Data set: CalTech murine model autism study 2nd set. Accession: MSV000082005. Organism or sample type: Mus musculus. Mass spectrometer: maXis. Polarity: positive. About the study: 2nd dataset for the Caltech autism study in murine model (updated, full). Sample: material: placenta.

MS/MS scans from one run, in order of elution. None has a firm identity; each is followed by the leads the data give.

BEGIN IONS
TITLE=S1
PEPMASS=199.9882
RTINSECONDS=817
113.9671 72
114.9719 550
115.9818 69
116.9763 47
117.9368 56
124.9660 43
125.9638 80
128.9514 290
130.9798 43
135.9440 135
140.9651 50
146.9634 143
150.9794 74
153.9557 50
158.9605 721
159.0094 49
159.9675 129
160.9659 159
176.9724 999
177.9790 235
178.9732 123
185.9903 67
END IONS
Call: Likely inorganic or metal-containing ion.

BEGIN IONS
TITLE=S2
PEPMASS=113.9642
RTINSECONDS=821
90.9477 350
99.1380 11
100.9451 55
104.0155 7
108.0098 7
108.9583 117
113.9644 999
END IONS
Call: Likely inorganic or metal-containing ion.

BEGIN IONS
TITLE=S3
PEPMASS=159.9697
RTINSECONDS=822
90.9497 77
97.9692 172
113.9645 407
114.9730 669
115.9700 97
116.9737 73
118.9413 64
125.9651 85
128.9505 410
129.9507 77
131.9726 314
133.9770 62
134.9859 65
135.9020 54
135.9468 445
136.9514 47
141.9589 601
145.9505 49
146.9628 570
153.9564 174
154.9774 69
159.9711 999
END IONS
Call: Likely inorganic or metal-containing ion.

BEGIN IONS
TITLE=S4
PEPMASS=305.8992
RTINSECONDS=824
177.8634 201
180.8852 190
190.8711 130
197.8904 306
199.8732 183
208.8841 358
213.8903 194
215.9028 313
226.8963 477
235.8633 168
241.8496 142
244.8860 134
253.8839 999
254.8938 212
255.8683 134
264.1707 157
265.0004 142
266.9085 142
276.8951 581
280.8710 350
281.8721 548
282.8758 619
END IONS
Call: Likely inorganic or metal-containing ion.

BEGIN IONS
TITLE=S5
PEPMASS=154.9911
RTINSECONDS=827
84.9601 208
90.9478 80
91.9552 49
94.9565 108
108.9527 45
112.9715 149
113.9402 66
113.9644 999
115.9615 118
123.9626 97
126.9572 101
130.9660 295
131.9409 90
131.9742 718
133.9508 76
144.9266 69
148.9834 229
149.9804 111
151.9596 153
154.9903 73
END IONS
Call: Likely inorganic or metal-containing ion.

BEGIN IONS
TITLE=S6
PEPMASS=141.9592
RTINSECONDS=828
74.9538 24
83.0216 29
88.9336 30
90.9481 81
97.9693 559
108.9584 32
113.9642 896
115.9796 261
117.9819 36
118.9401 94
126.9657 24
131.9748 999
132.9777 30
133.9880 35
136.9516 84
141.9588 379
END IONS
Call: Likely inorganic or metal-containing ion.

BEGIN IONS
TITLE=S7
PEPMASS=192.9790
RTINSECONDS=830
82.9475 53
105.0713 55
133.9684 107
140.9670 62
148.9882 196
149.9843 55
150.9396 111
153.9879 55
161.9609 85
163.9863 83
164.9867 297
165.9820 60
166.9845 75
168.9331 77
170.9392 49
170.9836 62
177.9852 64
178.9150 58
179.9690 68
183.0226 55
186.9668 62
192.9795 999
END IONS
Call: Likely inorganic or metal-containing ion.

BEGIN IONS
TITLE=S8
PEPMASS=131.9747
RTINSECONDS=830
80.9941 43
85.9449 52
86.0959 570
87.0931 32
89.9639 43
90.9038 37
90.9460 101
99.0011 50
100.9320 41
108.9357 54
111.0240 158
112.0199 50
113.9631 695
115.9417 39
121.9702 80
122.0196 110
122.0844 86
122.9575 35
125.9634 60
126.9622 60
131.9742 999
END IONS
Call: Likely iron adduct ion: FeC2H6NO2+. This scan alone may not settle the call.
